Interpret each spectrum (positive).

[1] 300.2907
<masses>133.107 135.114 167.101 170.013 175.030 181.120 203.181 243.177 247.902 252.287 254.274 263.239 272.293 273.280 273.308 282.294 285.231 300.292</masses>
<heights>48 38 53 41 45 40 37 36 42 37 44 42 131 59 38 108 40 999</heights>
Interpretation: Losses from the precursor: HCN to 273.280, CH4S to 252.287. tR 8.9 min.

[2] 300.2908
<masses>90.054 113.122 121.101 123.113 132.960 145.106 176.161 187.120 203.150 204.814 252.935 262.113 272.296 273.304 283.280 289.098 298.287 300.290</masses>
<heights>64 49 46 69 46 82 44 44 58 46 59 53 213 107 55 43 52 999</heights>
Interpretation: Ion formula probably C18H38NO2+. tR 8.9 min.

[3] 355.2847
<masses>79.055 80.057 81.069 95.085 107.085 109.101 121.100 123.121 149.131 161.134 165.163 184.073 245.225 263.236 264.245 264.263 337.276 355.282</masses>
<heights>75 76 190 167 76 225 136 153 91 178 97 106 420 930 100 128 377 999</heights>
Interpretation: The ion is C21H39O4+. A better scan would help confirm this. tR 8.8 min.

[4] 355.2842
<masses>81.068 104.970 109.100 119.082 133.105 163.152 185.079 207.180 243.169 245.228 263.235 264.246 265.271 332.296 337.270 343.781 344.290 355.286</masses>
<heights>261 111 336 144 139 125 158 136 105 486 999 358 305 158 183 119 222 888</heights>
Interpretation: The ion is C21H39O4+. tR 8.9 min.

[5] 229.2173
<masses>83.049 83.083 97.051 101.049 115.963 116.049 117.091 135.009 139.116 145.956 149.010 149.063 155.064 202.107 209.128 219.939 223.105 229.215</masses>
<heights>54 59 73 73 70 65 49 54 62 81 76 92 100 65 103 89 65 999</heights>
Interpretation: Ion formula probably C14H29O2+. A better scan would help confirm this. tR 8.9 min.

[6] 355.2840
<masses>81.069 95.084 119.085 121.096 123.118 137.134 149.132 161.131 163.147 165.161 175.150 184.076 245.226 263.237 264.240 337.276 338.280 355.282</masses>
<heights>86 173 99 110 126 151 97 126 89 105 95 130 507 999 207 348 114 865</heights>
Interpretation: The ion is C21H39O4+. A better scan would help confirm this. tR 8.8 min.

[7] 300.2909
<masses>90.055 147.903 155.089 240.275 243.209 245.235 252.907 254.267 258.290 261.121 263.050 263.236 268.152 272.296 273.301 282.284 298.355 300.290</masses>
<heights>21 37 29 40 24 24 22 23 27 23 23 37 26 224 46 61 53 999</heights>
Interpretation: The ion is C18H38NO2+. A better scan would help confirm this. tR 8.9 min.

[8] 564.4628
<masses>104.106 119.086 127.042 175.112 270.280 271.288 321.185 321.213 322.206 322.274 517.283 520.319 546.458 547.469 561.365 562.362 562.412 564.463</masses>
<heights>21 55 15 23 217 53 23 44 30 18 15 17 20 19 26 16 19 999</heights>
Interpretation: Ion formula probably C34H62NO5+. tR 8.9 min.

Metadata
Species: Mus musculus
Instrument: maXis
Material: fetal intestine
Treatment: poly I:C, Streptococcus
Title: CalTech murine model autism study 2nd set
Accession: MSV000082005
